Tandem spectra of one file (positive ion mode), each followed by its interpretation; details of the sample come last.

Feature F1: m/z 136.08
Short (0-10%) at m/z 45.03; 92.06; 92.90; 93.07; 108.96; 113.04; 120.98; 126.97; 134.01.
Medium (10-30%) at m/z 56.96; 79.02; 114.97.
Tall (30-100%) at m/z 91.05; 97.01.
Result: Best ion formula, uncertain: C8H10NO+. This spectrum alone may not be enough to confirm it. Estimated probability 0.54. Retention time: 154 s.

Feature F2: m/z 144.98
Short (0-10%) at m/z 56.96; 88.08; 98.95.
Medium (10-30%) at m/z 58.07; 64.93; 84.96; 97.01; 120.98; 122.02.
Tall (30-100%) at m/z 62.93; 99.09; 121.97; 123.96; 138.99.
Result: Best ion formula, uncertain: C5H2N2NaS+. This spectrum alone may not be enough to confirm it. Retention time: 163 s.

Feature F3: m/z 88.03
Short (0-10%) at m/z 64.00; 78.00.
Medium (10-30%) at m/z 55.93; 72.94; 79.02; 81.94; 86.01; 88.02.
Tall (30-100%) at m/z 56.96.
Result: Reads as inorganic or metal-containing ion. This scan alone may not settle the call. Estimated probability 0.64. Retention time: 167 s.

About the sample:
Source: Psiadia lucida
Preparation in this study: Plant extracts in hexane or methanol; LC-MS/MS with collision energies of 20 and 40 eV; different injection volumes.
Extract: hexane extract
Project: LC-MS/MS analysis of Psiadia lucida from Madagascar
Keywords: Psiadia, lucida, Madagascar
